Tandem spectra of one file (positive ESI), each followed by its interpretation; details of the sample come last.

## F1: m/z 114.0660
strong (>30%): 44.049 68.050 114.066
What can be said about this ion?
Tentatively Creatinine, CN1CC(=O)NC1=N (C4H7N3O, [M+H]+). (p = 0.51) The spectrum may be mixed. RT 18.9 min. Collision energy 50.
Chance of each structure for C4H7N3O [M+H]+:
  Creatinine, CN1CC(=O)NC1=N, p=0.51
  none of these, p=0.49
Fragment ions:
  114.066 C4H8N3O+ (precursor)
  44.049 C2H6N+ (C2H2N2O lost)

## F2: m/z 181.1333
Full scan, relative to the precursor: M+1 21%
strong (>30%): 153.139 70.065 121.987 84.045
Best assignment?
Ion C10H17N2O+, likely [M+H]+ of C10H16N2O; structure open. (p = 0.78). RT 18.9 min. Collision energy 50.
Chance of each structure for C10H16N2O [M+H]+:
  Smipine, O=CN1CCCCC1C1=NCCC1, p=0.21
  2-(3,4-dihydro-2H-pyrrol-4-yl)piperidine-1-carbaldehyde, O=CN1CCCCC1C1C=NCC1, p=0.06
  none of these, p=0.73
Fragment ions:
  153.139 C9H17N2+ (CO lost)
  84.045 C4H6NO+ (C6H11N lost)
  70.065 C4H8N+

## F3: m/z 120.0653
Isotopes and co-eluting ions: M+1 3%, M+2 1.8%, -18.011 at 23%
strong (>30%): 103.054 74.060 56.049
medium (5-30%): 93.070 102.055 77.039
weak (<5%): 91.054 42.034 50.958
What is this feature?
The ion is C4H10NO3+. Likely class: Carboxylic acids and derivatives. (p = 1.00). RT 18.9 min. Collision energy 50.
Fragment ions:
  102.055 C4H8NO2+ (H2O lost)
  74.060 C3H8NO+ (CH2O2 lost)
  56.049 C3H6N+ (CH2O2 + H2O lost)
  42.034 C2H4N+ (C2H6O3 lost)

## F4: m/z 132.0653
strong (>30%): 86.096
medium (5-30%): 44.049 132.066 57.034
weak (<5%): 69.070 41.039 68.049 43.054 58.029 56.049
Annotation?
The ion is C5H10NO3+. Much of the strong signal is not assigned to this ion. The spectrum may be mixed. RT 18.9 min. Collision energy 50.

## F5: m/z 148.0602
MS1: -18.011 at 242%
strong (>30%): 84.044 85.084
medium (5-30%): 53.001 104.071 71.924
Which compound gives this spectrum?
Ion C5H10NO4+, likely [M+H]+ of C5H9NO4; structure open. (p = 0.83). RT 18.9 min. Collision energy 50.
Chance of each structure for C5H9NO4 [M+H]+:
  glutamic acid, NC(CCC(=O)O)C(=O)O, p=0.46
  4-Hydroxyglutamate semialdehyde, NC(CC(O)C=O)C(=O)O, p=0.04
  CC1(O)C(O)=NC(O)C1O (in silico), p=0.03
  none of these, p=0.47
Fragment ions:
  104.071 C4H10NO2+ (CO2 lost)
  84.044 C4H6NO+ (CH2O2 + H2O lost)

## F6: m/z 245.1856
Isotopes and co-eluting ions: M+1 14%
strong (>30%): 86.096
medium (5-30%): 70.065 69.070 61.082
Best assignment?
Tentatively H-Leu-Ile-OH, CCC(C)C(NC(=O)C(N)CC(C)C)C(=O)O or a related isomer (C12H24N2O3, [M+H]+). Likely class: Carboxylic acids and derivatives. (p = 0.58). RT 18.9 min. Collision energy 50.
Fragment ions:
  86.096 C5H12N+
  70.065 C4H8N+
  69.070 C5H9+

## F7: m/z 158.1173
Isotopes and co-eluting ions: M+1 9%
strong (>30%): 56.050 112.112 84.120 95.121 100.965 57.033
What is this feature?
Ion C8H16NO2+, likely [M+H]+ of C8H15NO2; structure open. Likely class: Carboxylic acids and derivatives. (p = 0.77). RT 18.9 min. Collision energy 50.
Fragment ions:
  112.112 C7H14N+ (CH2O2 lost)
  57.033 C3H5O+
  56.050 C3H6N+

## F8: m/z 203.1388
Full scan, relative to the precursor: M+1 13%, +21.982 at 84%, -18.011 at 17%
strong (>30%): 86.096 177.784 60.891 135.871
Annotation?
Ion formula probably C9H19N2O3+. Much of the strong signal is not assigned to this ion. RT 18.9 min. Collision energy 50.

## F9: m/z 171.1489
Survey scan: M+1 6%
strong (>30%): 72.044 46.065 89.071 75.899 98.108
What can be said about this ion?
Ion C9H19N2O+, likely [M+H]+ of C9H18N2O; structure open. Likely class: Organic carbonic acids and derivatives. (p = 0.79). RT 18.9 min. Collision energy 50.
Chance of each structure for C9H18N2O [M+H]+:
  3-Cyclohexyl-1,1-dimethylurea, CN(C)C(=O)NC1CCCCC1, p=0.15
  none of these, p=0.85
Fragment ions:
  89.071 C3H9N2O+ (C6H10 lost)
  72.044 C3H6NO+ (C6H13N lost)
  46.065 C2H8N+

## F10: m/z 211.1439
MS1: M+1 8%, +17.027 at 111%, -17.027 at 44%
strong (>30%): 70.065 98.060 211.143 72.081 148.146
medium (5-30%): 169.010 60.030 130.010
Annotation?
Ion C11H19N2O2+, likely [M+H]+ of C11H18N2O2; structure open. Likely class: Carboxylic acids and derivatives. (p = 0.89). RT 18.9 min. Collision energy 50.
Fragment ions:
  211.143 C11H19N2O2+ (precursor)
  98.060 C5H8NO+
  72.081 C4H10N+
  70.065 C4H8N+

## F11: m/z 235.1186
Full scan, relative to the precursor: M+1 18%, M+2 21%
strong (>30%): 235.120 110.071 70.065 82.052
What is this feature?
Likely Cyclo(his-pro), O=C1C(Cc2cnc[nH]2)N=C(O)C2CCCN12 (C11H14N4O2, [M+H]+). Likely class: Carboxylic acids and derivatives. (p = 0.85). RT 18.9 min. Collision energy 50.
Chance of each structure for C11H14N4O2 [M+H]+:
  Cyclo(his-pro), O=C1C(Cc2cnc[nH]2)N=C(O)C2CCCN12, p=0.85
  none of these, p=0.15
Fragment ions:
  235.120 C11H15N4O2+ (precursor)
  110.071 C5H8N3+ histidine immonium
  70.065 C4H8N+ pyrrolinium (proline/pyrrolidine immonium)

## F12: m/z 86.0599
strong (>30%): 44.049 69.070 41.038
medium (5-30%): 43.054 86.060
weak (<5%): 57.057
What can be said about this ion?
Ion C4H8NO+, likely [M+H]+ of C4H7NO; structure open. (p = 0.89) The spectrum may be mixed. RT 19.0 min. Collision energy 50.
Chance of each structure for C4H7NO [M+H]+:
  pyrrolidin-3-one, O=C1CCNC1, p=0.10
  2-methylazetidin-3-one, CC1NCC1=O, p=0.03
  none of these, p=0.87
Fragment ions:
  86.060 C4H8NO+ (precursor)
  44.049 C2H6N+ (C2H2O lost)
  43.054 C3H7+ (HNCO lost)
  41.038 C3H5+ (CH3NO lost)

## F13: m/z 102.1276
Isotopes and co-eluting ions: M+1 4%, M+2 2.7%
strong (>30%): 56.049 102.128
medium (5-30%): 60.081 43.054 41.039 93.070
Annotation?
The ion is C6H16N+. RT 19.0 min. Collision energy 50.

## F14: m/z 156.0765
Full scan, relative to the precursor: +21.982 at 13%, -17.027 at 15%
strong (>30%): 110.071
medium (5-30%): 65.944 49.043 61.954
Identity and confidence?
Ion C6H10N3O2+, likely [M+H]+ of C6H9N3O2; structure open. (p = 0.84). RT 19.0 min. Collision energy 50.
Chance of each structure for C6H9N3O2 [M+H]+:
  histidine, NC(Cc1c[nH]cn1)C(=O)O, p=0.37
  none of these, p=0.63
Fragment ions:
  110.071 C5H8N3+ (CH2O2 lost)

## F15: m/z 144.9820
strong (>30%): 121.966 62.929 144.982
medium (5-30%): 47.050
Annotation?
Reads as inorganic or metal-containing ion. This scan alone may not settle the call. (p = 0.78). RT 19.0 min. Collision energy 50.

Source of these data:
Acquired on: Thermo Orbitrap Exploris 240
This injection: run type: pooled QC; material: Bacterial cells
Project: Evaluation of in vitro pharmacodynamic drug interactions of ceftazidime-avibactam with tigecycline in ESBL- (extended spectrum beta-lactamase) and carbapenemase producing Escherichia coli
